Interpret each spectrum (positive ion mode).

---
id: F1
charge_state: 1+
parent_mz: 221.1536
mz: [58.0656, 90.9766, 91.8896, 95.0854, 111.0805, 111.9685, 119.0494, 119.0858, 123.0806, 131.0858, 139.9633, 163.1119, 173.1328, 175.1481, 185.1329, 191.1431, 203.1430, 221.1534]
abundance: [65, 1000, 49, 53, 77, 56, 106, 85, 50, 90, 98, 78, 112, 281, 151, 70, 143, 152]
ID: Composition C14H21O2+; not identified further. Much of the strong signal is not assigned to this ion. Eluted at 200 s.

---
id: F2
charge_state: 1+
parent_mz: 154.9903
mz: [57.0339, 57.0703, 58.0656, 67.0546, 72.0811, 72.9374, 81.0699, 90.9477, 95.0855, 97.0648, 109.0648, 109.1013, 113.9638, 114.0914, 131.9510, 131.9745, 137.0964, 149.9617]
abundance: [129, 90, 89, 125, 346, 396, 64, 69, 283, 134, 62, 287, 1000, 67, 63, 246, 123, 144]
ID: Likely iron adduct ion: FeC4H7N2O+. (p = 0.96). Eluted at 199 s.

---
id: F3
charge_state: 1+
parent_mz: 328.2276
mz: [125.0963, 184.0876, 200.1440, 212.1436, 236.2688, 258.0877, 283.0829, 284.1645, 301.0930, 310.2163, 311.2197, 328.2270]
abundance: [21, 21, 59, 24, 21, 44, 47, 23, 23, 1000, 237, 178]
ion: [null, null, "C14H18N+ loss of C7H12O2", null, null, null, null, null, null, "C21H28NO+ loss of H2O", null, "C21H30NO2+ precursor"]
ID: Likely formula C21H29NO2 ([M+H]+, ion C21H30NO2+). (p = 0.84). Eluted at 196 s.
Possible structures for C21H29NO2 [M+H]+ (probability): butorphanol, Oc1ccc2c(c1)C13CCCCC1(O)C(C2)N(CC1CCC1)CC3 (0.37) | CCCC1CCC(CC)(CC(=O)O)c2[nH]c3c(CC)cccc3c21 (0.05) | Cc1cc2c(cc1CO)C(=CC(=O)C1CCCCC1)NC(C)(C)C2 (0.04) | CC1(C)CC=C(c2cc(C3(O)CC4CCC(C3)O4)ccc2N)CC1 (0.03) | something else (0.51)

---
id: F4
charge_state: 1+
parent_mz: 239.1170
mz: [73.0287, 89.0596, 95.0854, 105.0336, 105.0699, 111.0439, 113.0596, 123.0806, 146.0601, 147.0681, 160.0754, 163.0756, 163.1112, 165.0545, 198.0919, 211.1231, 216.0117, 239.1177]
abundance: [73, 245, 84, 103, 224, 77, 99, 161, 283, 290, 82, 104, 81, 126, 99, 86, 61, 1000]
ion: [null, null, "C7H11+ loss of C8H4N2O", "C7H5O+ loss of C8H10N2", "C8H9+ loss of C7H6N2O", null, null, "C8H11O+ loss of C7H4N2", "C9H8NO+ loss of C6H7N", "C9H9NO+•", "C10H10NO+ loss of C5H5N", null, null, null, "C13H12NO+ loss of C2H3N", "C14H15N2+ loss of CO", null, "C15H15N2O+ precursor"]
ID: Best ion formula, uncertain: C15H15N2O+. This scan alone may not settle the call. (p = 0.72). Eluted at 197 s.

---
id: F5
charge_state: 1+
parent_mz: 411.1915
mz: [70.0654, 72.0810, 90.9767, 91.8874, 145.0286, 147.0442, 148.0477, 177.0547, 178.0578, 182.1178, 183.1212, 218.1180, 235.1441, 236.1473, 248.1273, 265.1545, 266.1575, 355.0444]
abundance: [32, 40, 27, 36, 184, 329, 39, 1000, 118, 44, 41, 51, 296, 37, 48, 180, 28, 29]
ion: [null, null, null, null, "C9H5O2+", "C9H7O2+ coumaroyl acylium", null, "C10H9O3+ feruloyl acylium", null, "C10H16NO2+", null, "C13H16NO2+ from *CCCCNC(=O)C=Cc1ccc(O)cc1", "C13H19N2O2+ from *NCCCCNC(=O)C=Cc1ccc(O)cc1", null, "C14H18NO3+ from *CCCCNC(=O)C=Cc1ccc(O)c(OC)c1", "C14H21N2O3+ loss of C9H6O2", null, null]
ID: [M+H]+ of C23H26N2O5, probably COc1cc(C=CC(=O)NCCCCNC(=O)C=Cc2ccc(O)cc2)ccc1O. Class: Cinnamic acids and derivatives. (p = 0.70). Eluted at 202 s.
Possible structures for C23H26N2O5 [M+H]+ (probability): COc1cc(C=CC(=O)NCCCCNC(=O)C=Cc2ccc(O)cc2)ccc1O (0.70) | Coumaroyl feruloylputrescine, COc1cc(C=CC(=O)N(CCCCN)C(=O)C=Cc2ccc(O)cc2)ccc1O (0.04) | something else (0.26)

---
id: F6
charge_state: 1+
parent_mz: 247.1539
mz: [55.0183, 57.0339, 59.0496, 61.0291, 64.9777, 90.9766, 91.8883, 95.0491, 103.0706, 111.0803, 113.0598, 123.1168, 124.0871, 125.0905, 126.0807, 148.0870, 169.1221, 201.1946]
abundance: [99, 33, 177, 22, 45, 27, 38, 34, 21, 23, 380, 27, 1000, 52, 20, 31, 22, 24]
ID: Composition C12H23O5+; not identified further. This ion alone may not settle the call. Eluted at 203 s.

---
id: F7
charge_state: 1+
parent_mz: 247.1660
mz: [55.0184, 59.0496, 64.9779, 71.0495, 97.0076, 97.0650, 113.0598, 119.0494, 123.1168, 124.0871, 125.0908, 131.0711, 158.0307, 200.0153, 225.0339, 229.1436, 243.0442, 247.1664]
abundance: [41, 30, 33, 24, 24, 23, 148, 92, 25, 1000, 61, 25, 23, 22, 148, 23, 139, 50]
ion: [null, null, null, null, null, null, null, null, null, "C6H10N3+ loss of C6H9N3", null, null, null, null, null, null, null, "C12H19N6+ precursor"]
ID: Best ion formula, uncertain: C12H19N6+. This scan alone may not settle the call. (p = 0.87). Eluted at 205 s.

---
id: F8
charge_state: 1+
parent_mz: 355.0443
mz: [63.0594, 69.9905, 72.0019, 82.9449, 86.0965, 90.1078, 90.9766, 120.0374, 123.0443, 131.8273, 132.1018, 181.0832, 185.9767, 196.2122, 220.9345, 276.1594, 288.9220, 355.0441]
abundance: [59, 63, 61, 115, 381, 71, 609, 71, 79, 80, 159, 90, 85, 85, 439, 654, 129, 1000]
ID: Reads as inorganic or metal-containing ion. (p = 0.80). Eluted at 204 s.

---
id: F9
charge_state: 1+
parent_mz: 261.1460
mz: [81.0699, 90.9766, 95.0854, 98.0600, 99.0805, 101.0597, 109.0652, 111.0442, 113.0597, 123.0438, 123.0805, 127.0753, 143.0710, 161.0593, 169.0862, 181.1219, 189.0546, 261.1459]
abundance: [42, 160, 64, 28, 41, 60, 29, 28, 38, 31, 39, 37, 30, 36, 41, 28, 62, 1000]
ion: ["C6H9+ loss of C8H13NaO3", null, "C7H11+ loss of C7H11NaO3", null, "C6H11O+ loss of C8H11NaO2", "C5H9O2+ loss of C9H13NaO", "C7H9O+ loss of C7H13NaO2", "C6H7O2+ loss of C8H15NaO", "C6H9O2+ loss of C8H13NaO", "C7H7O2+ loss of C7H15NaO", "C8H11O+ loss of C6H11NaO2", "C7H11O2+ loss of C7H11NaO", "C7H11O3+ loss of C7H11Na", null, "C9H13O3+ loss of C5H9Na", "C11H17O2+ loss of C3H5NaO", null, "C14H22NaO3+ precursor"]
ID: Best ion formula, uncertain: C14H22NaO3+. This ion alone may not settle the call. (p = 0.72). Eluted at 199 s.

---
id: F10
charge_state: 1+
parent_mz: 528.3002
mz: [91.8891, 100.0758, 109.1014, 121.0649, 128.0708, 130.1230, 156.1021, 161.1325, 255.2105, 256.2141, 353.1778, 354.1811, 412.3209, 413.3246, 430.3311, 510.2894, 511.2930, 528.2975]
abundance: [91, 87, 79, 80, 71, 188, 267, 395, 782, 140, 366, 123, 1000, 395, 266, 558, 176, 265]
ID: Losses from the precursor: H2O to 510.2894. Fragments with one fitting formula: 161.1325 C12H17+, 156.1021 C8H14NO2+, 130.1230 C7H16NO+, 128.0708 C6H10NO2+, 121.0649 C8H9O+, 109.1014 C8H13+, 100.0758 C5H10NO+. Eluted at 199 s.

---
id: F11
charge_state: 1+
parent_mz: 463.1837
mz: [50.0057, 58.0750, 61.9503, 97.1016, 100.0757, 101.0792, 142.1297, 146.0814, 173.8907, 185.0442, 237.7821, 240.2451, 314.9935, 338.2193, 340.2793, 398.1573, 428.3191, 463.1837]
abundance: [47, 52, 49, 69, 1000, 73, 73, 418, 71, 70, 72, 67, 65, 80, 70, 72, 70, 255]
ion: [null, null, null, "C7H13+", "C5H10NO+", null, null, "C6H12NO3+", null, "C8H9O5+", null, null, null, null, null, "C20H25NNaO6+ loss of C4H3N", null, "C24H28N2NaO6+ precursor"]
ID: [M+Na]+ of C24H28N2O6, probably Diferuloyl putrescine, COc1cc(C=CC(=O)NCCCCNC(=O)C=Cc2ccc(O)c(OC)c2)ccc1O. Class: Cinnamic acids and derivatives. This ion alone may not settle the call. (p = 0.73). Eluted at 201 s.

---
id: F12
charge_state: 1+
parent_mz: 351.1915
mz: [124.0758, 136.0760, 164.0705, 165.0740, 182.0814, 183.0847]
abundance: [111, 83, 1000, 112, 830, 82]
ion: ["C7H10NO+", "C8H10NO+", "C9H10NO2+ loss of C9H17NO3", null, "C9H12NO3+ loss of C9H15NO2", null]
ID: Best ion formula, uncertain: C18H27N2O5+. This ion alone may not settle the call. (p = 0.78). Eluted at 198 s.

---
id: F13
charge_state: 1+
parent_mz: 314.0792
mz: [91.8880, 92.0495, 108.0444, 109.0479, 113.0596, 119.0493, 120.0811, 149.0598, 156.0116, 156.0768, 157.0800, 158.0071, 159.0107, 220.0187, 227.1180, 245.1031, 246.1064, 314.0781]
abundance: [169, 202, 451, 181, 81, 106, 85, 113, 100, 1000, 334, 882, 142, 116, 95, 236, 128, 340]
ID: Fragments with one fitting formula: 156.0768 C6H10N3O2+, 120.0811 C8H10N+, 113.0596 C6H9O2+, 108.0444 C6H6NO+, 92.0495 C6H6N+. Eluted at 205 s.

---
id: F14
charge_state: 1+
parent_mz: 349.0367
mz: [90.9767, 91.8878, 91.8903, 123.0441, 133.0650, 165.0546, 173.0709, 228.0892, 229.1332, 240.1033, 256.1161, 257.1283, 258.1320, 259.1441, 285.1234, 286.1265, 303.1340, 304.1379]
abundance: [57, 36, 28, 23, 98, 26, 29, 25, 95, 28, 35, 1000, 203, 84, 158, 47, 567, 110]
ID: Composition C12H14KN4O4S+; not identified further. This ion alone may not settle the call. Much of the strong signal is not assigned to this ion. Eluted at 204 s.

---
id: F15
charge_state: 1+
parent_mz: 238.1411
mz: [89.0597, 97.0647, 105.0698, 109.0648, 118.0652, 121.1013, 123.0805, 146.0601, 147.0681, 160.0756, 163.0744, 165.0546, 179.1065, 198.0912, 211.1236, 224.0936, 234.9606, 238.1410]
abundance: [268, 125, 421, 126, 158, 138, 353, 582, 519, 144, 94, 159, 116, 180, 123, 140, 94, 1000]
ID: Composition C11H21NNaO3+; not identified further. This ion alone may not settle the call. Eluted at 195 s.

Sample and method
Organism: Homo sapiens
MS platform: Q Exactive
Preparation in this study: Stool extracts, untargeted LC-MS/MS on a Q Exactive, positive mode, 2 µL injection; samples run in two plates with blanks and QC mixes.
Method: positive mode, Q Exactive
Clinical group: schizophrenia
Material: stool
Data set: Schizophrenia and aging study
Repository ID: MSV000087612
